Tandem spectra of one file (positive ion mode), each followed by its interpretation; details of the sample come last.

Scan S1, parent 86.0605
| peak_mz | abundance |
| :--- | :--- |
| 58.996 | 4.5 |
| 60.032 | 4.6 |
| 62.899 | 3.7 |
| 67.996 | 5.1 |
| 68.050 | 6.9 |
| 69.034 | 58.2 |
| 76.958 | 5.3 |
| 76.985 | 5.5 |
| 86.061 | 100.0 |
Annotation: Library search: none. No confident formula. Neutral losses: NH3 to 69.034, H2O to 68.050. Fragments with one fitting formula: 69.034 C4H5O+, 68.050 C4H6N+. RT 720 s. Energy setting: 35.

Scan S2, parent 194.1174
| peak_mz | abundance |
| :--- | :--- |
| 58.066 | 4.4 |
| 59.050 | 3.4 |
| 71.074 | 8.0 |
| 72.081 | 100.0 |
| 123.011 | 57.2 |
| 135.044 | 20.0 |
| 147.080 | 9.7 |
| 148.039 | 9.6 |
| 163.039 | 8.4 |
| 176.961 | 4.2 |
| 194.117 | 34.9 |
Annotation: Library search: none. No confident formula. Fragments with one fitting formula: 72.081 C4H10N+. The spectrum may be mixed. RT 723 s. Energy setting: 35.

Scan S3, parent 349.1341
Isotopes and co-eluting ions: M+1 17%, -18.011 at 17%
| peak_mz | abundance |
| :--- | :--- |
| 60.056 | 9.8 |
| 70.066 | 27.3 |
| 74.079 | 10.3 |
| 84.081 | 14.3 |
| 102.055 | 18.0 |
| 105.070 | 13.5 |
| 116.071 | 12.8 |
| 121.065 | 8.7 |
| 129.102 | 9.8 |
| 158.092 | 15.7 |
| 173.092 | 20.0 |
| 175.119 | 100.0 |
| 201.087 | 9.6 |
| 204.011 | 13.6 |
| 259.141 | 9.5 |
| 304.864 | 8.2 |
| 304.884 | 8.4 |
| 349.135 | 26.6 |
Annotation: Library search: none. Candidate ion formulas, none certain: C12H21N4O8+ (score 0.25, explains 77%). Fragments with one fitting formula: 158.092 C6H12N3O2+, 129.102 C6H13N2O+, 121.065 C8H9O+, 116.071 C5H10NO2+, 105.070 C8H9+, 102.055 C4H8NO2+, 84.081 C5H10N+, 70.066 C4H8N+. RT 723 s. Energy setting: 35.

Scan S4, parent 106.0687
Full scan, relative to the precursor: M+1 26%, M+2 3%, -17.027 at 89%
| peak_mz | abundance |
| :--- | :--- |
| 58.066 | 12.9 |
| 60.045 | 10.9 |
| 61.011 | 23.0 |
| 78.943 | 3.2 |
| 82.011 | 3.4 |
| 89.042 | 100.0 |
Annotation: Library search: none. No confident formula. Neutral losses: NH3 to 89.042, C2H7N to 61.011, CH4S to 58.066. Fragments with one fitting formula: 58.066 C3H8N+. RT 723 s. Energy setting: 35.

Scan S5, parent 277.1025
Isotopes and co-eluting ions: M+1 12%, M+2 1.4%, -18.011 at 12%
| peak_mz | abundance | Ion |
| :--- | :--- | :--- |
| 84.045 | 100.0 | C4H6NO+ |
| 102.055 | 20.3 | C4H8NO2+ |
| 129.066 | 3.2 |  |
| 130.050 | 56.8 | C5H8NO3+ |
| 148.060 | 41.7 | C5H10NO4+ |
| 167.082 | 4.7 | C8H11N2O2+ |
| 195.076 | 12.1 | C9H11N2O3+ loss of CH6O4 |
| 213.087 | 10.3 | C9H13N2O4+ loss of CH2O2 + H2O |
| 223.071 | 3.1 |  |
| 234.185 | 4.6 |  |
| 241.082 | 48.8 | C10H13N2O5+ loss of 2 H2O |
| 259.092 | 28.1 | C10H15N2O6+ loss of H2O |
Annotation: Tentatively Glu-glu, NC(CCC(=O)O)C(=O)NC(CCC(=O)O)C(=O)O or a related isomer (C10H16N2O7, [M+H]+). RT 724 s. Energy setting: 35.
Possible structures for C10H16N2O7 [M+H]+ (probability): Glu-glu, NC(CCC(=O)O)C(=O)NC(CCC(=O)O)C(=O)O 64%; .gamma.-Glutamyl-L-glutamic Acid, NC(CCC(=O)NC(CCC(=O)O)C(=O)O)C(=O)O 3%; none of these 33%

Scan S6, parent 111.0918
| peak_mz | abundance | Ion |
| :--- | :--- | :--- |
| 53.954 | 4.3 |  |
| 53.982 | 4.3 |  |
| 58.014 | 4.4 |  |
| 62.953 | 6.0 |  |
| 68.059 | 6.0 |  |
| 70.066 | 17.2 | C4H8N+ loss of C2H3N |
| 73.877 | 5.5 |  |
| 77.046 | 5.3 |  |
| 79.044 | 4.8 |  |
| 80.957 | 5.4 |  |
| 83.061 | 14.9 | C4H7N2+ loss of C2H4 |
| 95.061 | 16.0 | C5H7N2+ loss of CH4 |
| 111.092 | 100.0 | C6H11N2+ precursor |
Annotation: Tentative composition C6H11N2+. RT 724 s. Energy setting: 35.

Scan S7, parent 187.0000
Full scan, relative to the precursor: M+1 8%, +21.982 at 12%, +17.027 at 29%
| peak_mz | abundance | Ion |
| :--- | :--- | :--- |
| 61.029 | 3.5 |  |
| 70.066 | 9.6 |  |
| 88.022 | 11.1 |  |
| 98.985 | 100.0 | H4O4P+ loss of C3H4O3 |
| 116.995 | 3.2 |  |
| 140.995 | 80.6 | C2H6O5P+ loss of CH2O2 |
Annotation: [M+H]+ of C3H7O7P, probably 3-phosphoglyceric acid, O=C(O)C(O)COP(=O)(O)O. Likely class: Organooxygen compounds. RT 724 s. Energy setting: 35.
Possible structures for C3H7O7P [M+H]+ (probability): 3-phosphoglyceric acid, O=C(O)C(O)COP(=O)(O)O 72%; 2-phosphoglyceric acid, O=C(O)C(CO)OP(=O)(O)O 7%; none of these 21%

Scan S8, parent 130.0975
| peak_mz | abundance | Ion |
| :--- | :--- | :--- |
| 56.050 | 5.3 | C3H6N+ loss of C2H6N2O |
| 57.071 | 11.9 | C4H9+ loss of CH3N3O |
| 60.045 | 24.9 | C2H6NO+ loss of C3H6N2 |
| 60.056 | 11.0 |  |
| 67.884 | 5.1 |  |
| 67.966 | 5.1 |  |
| 70.066 | 86.0 | C4H8N+ loss of CH4N2O |
| 71.050 | 15.7 | C4H7O+ loss of CH5N3 |
| 74.097 | 9.2 | C4H12N+ loss of CN2O |
| 83.061 | 9.9 | C4H7N2+ loss of CH5NO |
| 84.045 | 42.8 | C4H6NO+ loss of CH6N2 |
| 84.081 | 13.7 |  |
| 86.097 | 4.7 |  |
| 88.076 | 7.5 | C4H10NO+ loss of CH2N2 |
| 88.113 | 100.0 |  |
| 101.071 | 6.8 | C4H9N2O+ loss of CH3N |
| 112.087 | 13.2 | C5H10N3+ loss of H2O |
| 130.097 | 17.6 | C5H12N3O+ precursor |
Annotation: Tentative composition C5H12N3O+. The spectrum may be mixed. RT 725 s. Energy setting: 35.

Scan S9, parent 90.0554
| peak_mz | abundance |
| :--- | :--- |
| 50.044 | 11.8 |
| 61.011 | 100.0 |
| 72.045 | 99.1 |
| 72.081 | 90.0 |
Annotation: Likely formula C3H7NO2 ([M+H]+, ion C3H8NO2+). RT 725 s. Energy setting: 35.

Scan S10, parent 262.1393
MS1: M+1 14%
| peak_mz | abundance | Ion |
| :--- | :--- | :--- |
| 84.045 | 38.2 | C4H6NO+ |
| 84.081 | 100.0 | C5H10N+ |
| 88.040 | 48.4 | C3H6NO2+ |
| 102.055 | 21.8 | C4H8NO2+ |
| 116.053 | 27.7 |  |
| 129.102 | 78.2 | C6H13N2O+ |
| 130.050 | 39.3 | C5H8NO3+ |
| 130.086 | 50.3 | C6H12NO2+ |
| 134.045 | 30.7 | C4H8NO4+ |
| 136.039 | 34.4 | C7H6NO2+ |
| 147.113 | 67.7 | C6H15N2O2+ |
| 148.060 | 60.3 | C5H10NO4+ |
| 182.045 | 18.2 |  |
| 185.056 | 49.6 | C7H9N2O4+ loss of C3H11NO |
| 228.050 | 15.8 |  |
| 245.077 | 20.5 |  |
| 245.113 | 48.9 |  |
| 262.140 | 67.1 | C10H20N3O5+ precursor |
Annotation: Tentatively Alpha-Aspartyl-lysine, NCCCCC(NC(=O)C(N)CC(=O)O)C(=O)O or a related isomer (C10H19N3O5, [M+H]+). RT 726 s. Energy setting: 35.

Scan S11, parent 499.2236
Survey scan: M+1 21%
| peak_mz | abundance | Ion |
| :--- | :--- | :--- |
| 60.056 | 11.9 |  |
| 70.066 | 69.3 | C4H8N+ |
| 72.081 | 5.3 | C4H10N+ |
| 84.081 | 4.2 | C5H10N+ |
| 112.087 | 24.4 | C5H10N3+ |
| 114.092 | 49.9 | C6H12NO+ |
| 114.103 | 41.4 | C5H12N3+ |
| 156.113 | 7.4 | C7H14N3O+ |
| 173.140 | 100.0 | C7H17N4O+ |
| 174.143 | 3.5 |  |
| 175.119 | 5.3 | C6H15N4O2+ |
| 198.112 | 5.8 | C10H16NO3+ |
| 216.123 | 5.6 | C10H18NO4+ |
| 217.130 | 45.6 | C8H17N4O3+ |
| 257.161 | 15.7 | C11H21N4O3+ |
| 337.171 | 3.7 |  |
| 455.235 | 4.3 | C17H35N4O10+ loss of CO2 |
| 499.225 | 31.3 | C18H35N4O12+ precursor |
Annotation: Likely formula C18H34N4O12 ([M+H]+, ion C18H35N4O12+). RT 727 s. Energy setting: 35.

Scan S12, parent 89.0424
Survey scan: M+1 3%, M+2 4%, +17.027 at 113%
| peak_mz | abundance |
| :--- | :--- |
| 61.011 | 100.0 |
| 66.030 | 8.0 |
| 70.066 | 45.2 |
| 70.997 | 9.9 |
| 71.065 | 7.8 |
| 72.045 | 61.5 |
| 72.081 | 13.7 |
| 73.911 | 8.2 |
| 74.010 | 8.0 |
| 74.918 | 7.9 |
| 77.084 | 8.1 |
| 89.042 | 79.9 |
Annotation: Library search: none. No confident formula. Neutral losses: C2H4 to 61.011. RT 727 s. Energy setting: 35.

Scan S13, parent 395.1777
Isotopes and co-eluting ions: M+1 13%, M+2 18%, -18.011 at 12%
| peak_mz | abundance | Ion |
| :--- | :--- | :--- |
| 59.061 | 40.5 | C2H7N2+ |
| 70.066 | 30.8 | C4H8N+ |
| 72.081 | 100.0 | C4H10N+ |
| 75.092 | 17.3 | C3H11N2+ |
| 84.081 | 32.5 | C5H10N+ |
| 127.087 | 43.4 | C6H11N2O+ |
| 129.102 | 19.6 | C6H13N2O+ |
| 169.097 | 43.8 | C8H13N2O2+ |
| 183.113 | 67.1 | C9H15N2O2+ |
| 222.026 | 19.1 | C7H12NO3S2+ |
| 240.170 | 39.9 |  |
| 254.186 | 29.3 | C13H24N3O2+ |
| 274.151 | 12.3 |  |
| 305.122 | 21.1 |  |
| 307.078 | 28.4 | C11H19N2O4S2+ loss of C4H12N2 |
| 324.104 | 39.2 |  |
| 378.151 | 81.2 | C15H28N3O4S2+ loss of NH3 |
| 395.178 | 65.6 | C15H31N4O4S2+ precursor |
Annotation: Likely formula C15H30N4O4S2 ([M+H]+, ion C15H31N4O4S2+). Likely class: Carboxylic acids and derivatives. RT 728 s. Energy setting: 35.

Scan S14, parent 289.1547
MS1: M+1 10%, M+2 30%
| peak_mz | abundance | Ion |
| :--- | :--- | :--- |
| 70.066 | 17.1 | C4H8N+ |
| 84.081 | 4.8 | C5H10N+ |
| 105.070 | 100.0 | C8H9+ |
| 106.074 | 3.7 |  |
| 112.087 | 6.4 |  |
| 115.087 | 5.7 | C5H11N2O+ |
| 116.071 | 6.6 | C5H10NO2+ |
| 158.056 | 5.7 |  |
| 158.092 | 17.8 |  |
| 159.076 | 3.9 |  |
| 175.119 | 52.1 |  |
| 176.103 | 6.6 |  |
| 199.123 | 6.9 | C13H15N2+ loss of C3H6O3 |
| 201.098 | 4.2 |  |
| 209.128 | 7.8 | C11H17N2O2+ loss of C5H4O |
| 245.124 | 7.1 |  |
| 273.119 | 22.8 |  |
| 289.154 | 61.0 | C16H21N2O3+ precursor |
Annotation: Tentative composition C16H21N2O3+. This spectrum alone may not be enough to confirm it. RT 728 s. Energy setting: 35.

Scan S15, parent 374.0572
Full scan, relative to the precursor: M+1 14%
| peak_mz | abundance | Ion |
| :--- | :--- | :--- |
| 70.066 | 14.9 | C4H8N+ |
| 73.029 | 31.1 | C3H5O2+ |
| 84.045 | 15.0 | C4H6NO+ |
| 84.081 | 17.5 | C5H10N+ |
| 86.060 | 13.6 | C4H8NO+ |
| 99.044 | 29.5 | C5H7O2+ |
| 102.055 | 14.0 | C4H8NO2+ |
| 117.055 | 44.9 | C5H9O3+ |
| 129.102 | 19.6 |  |
| 132.011 | 11.6 | C4H6NO2S+ |
| 180.087 | 24.1 | C6H14NO5+ |
| 194.978 | 20.0 |  |
| 212.004 | 100.0 |  |
| 218.048 | 14.1 | C8H12NO4S+ |
| 236.059 | 21.1 | C8H14NO5S+ |
| 304.862 | 11.1 |  |
| 328.052 | 21.0 | C10H18NO7S2+ loss of CH2O2 |
| 374.057 | 28.7 | C11H20NO9S2+ precursor |
Annotation: Likely formula C11H19NO9S2 ([M+H]+, ion C11H20NO9S2+). RT 728 s. Energy setting: 35.
Possible structures for C11H19NO9S2 [M+H]+ (probability): O=C(O)CSSCC(NCC(=O)C(O)C(O)C(O)CO)C(=O)O (in silico) 21%; none of these 79%

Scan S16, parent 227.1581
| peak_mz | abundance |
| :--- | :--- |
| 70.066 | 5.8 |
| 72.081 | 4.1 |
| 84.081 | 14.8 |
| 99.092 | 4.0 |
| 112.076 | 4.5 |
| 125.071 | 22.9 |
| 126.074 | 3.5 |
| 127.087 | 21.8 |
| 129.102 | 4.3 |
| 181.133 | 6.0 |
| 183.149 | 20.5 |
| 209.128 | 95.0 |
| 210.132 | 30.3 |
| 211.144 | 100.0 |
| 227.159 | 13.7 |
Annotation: Likely formula C11H19N3O2 ([M+H]+, ion C11H20N3O2+). Likely class: Carboxylic acids and derivatives. What was isolated is the M+1 isotope of that ion. RT 729 s. Energy setting: 35.

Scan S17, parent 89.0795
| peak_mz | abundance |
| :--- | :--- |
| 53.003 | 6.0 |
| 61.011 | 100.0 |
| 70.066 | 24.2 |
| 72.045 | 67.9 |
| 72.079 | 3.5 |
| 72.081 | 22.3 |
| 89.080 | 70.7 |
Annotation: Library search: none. No confident formula. The spectrum may be mixed. RT 729 s. Energy setting: 35.

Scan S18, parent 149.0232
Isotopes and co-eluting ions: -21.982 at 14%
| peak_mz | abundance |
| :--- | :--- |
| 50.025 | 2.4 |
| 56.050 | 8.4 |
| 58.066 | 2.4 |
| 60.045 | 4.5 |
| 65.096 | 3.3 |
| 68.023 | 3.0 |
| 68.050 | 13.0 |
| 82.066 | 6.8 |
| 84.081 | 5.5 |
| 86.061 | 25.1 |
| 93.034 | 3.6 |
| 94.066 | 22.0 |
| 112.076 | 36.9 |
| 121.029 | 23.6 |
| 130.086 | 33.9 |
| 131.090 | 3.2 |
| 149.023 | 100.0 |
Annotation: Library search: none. No confident formula. Neutral losses: CO to 121.029. Fragments with one fitting formula: 93.034 C6H5O+, 86.061 C4H8NO+, 82.066 C5H8N+, 60.045 C2H6NO+. RT 729 s. Energy setting: 35.

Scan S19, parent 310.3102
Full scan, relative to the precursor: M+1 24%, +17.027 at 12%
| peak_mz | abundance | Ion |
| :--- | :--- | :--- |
| 57.071 | 35.2 | C4H9+ |
| 69.071 | 65.3 | C5H9+ |
| 71.086 | 29.1 | C5H11+ |
| 81.070 | 32.6 | C6H9+ |
| 83.086 | 90.6 | C6H11+ |
| 84.081 | 100.0 | C5H10N+ |
| 85.085 | 33.3 |  |
| 97.102 | 66.2 | C7H13+ |
| 109.101 | 31.8 | C8H13+ |
| 111.117 | 38.6 | C8H15+ |
| 121.101 | 28.0 | C9H13+ |
| 129.102 | 28.7 |  |
| 135.117 | 41.3 | C10H15+ |
| 149.133 | 27.3 | C11H17+ |
| 274.147 | 32.0 |  |
| 275.273 | 39.2 |  |
| 293.283 | 29.2 |  |
| 310.310 | 62.6 | C20H40NO+ precursor |
Annotation: Ion formula C20H40NO+; adduct and structure open. RT 730 s. Energy setting: 35.

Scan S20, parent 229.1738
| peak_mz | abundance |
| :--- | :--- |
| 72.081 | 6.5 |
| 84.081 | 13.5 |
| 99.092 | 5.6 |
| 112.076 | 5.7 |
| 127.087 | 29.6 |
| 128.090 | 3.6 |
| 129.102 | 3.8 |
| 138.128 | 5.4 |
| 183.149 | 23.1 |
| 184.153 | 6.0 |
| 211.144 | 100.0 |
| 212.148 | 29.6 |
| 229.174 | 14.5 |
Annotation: Likely formula C11H21N3O2 ([M+H]+, ion C11H22N3O2+). What was isolated is the M+1 isotope of that ion. RT 731 s. Energy setting: 35.

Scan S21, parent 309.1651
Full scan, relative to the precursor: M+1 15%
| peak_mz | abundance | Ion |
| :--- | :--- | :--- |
| 81.034 | 12.6 | C5H5O+ |
| 84.081 | 100.0 | C5H10N+ |
| 86.097 | 19.7 | C5H12N+ |
| 111.044 | 16.0 | C6H7O2+ |
| 128.071 | 43.0 | C6H10NO2+ |
| 130.086 | 21.1 | C6H12NO2+ |
| 147.113 | 25.9 | C6H15N2O2+ |
| 164.107 | 18.5 | C10H14NO+ |
| 194.118 | 11.6 | C11H16NO2+ |
| 208.097 | 12.0 | C11H14NO3+ |
| 212.128 | 27.0 | C11H18NO3+ loss of CH7NO4 |
| 225.123 | 24.9 | C11H17N2O3+ loss of CH8O4 |
| 228.123 | 9.0 | C11H18NO4+ loss of CH7NO3 |
| 256.118 | 24.5 | C12H18NO5+ loss of 2 H2O + NH3 |
| 273.144 | 36.5 | C12H21N2O5+ loss of 2 H2O |
| 274.128 | 25.9 | C12H20NO6+ loss of H2O + NH3 |
| 291.155 | 21.8 | C12H23N2O6+ loss of H2O |
| 309.166 | 11.1 | C12H25N2O7+ precursor |
Annotation: Tentatively fructosyl-lysine, NC(CCCCNCC(=O)C(O)C(O)C(O)CO)C(=O)O or a related isomer (C12H24N2O7, [M+H]+). RT 731 s. Energy setting: 35.
Possible structures for C12H24N2O7 [M+H]+ (probability): fructosyl-lysine, NC(CCCCNCC(=O)C(O)C(O)C(O)CO)C(=O)O 40%; none of these 60%

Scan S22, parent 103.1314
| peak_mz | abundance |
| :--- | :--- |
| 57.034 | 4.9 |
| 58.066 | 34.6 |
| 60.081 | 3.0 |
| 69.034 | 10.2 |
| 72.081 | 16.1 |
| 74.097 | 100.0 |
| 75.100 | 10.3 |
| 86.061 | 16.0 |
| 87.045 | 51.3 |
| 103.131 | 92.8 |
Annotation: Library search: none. No confident formula. RT 732 s. Energy setting: 35.

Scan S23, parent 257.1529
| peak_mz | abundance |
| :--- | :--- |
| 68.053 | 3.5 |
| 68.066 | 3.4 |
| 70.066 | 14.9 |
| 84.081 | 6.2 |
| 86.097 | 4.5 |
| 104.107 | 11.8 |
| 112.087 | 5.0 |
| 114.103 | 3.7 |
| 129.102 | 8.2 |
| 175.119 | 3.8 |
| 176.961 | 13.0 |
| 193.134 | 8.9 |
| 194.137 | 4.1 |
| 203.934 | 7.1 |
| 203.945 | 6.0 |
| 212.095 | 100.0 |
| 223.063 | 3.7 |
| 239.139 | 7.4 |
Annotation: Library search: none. No confident formula. Neutral losses: C2H7N to 212.095. Fragments with one fitting formula: 104.107 C5H14NO+, 84.081 C5H10N+, 70.066 C4H8N+. RT 732 s. Energy setting: 35.

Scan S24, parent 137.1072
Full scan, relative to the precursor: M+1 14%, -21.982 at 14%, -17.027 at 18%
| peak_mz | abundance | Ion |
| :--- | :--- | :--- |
| 56.945 | 3.8 |  |
| 57.071 | 3.9 | C4H9+ loss of C4H4N2 |
| 59.915 | 4.4 |  |
| 64.888 | 3.7 |  |
| 70.066 | 8.6 | C4H8N+ loss of C4H5N |
| 81.045 | 10.1 | C4H5N2+ loss of C4H8 |
| 88.101 | 4.7 |  |
| 109.076 | 15.7 | C6H9N2+ loss of C2H4 |
| 122.084 | 5.6 | C7H10N2+• |
| 137.107 | 100.0 | C8H13N2+ precursor |
Annotation: Likely formula C8H12N2 ([M+H]+, ion C8H13N2+). RT 735 s. Energy setting: 35.
Possible structures for C8H12N2 [M+H]+ (probability): 2-ethyl-3,5-dimethylpyrazine, CCc1ncc(C)nc1C 44%; 3-Ethyl-2,5-dimethylpyrazine, CCc1nc(C)cnc1C 19%; N-ethyl-3-ethylidene-1H-pyrrol-2-imine, CC=C1C=CNC1=NCC 6%; none of these 31%

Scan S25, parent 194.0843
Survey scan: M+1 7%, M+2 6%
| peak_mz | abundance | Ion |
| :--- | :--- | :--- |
| 59.050 | 1.5 |  |
| 70.066 | 1.8 |  |
| 71.074 | 3.8 |  |
| 72.081 | 47.1 | C4H10N+ |
| 123.011 | 25.1 | C3H7O3S+ loss of C4H9N |
| 135.044 | 11.1 |  |
| 141.021 | 2.0 |  |
| 147.080 | 3.5 |  |
| 148.039 | 5.8 |  |
| 149.023 | 1.5 |  |
| 163.039 | 3.3 |  |
| 176.962 | 3.6 |  |
| 194.084 | 100.0 | C7H16NO3S+ precursor |
Annotation: Tentative composition C7H16NO3S+. RT 735 s. Energy setting: 35.

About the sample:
Source: Bacteroides fragilis
MS platform: Thermo Q-Exactive HF
Study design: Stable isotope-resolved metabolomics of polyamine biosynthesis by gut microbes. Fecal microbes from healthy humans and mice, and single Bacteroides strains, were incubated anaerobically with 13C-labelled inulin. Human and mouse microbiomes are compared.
Method: HILIC-HRMS
Material: microbial cells
Time: 24 h
Treatment: 13C-labelled inulin tracer
Strain: ATCC 25285
Data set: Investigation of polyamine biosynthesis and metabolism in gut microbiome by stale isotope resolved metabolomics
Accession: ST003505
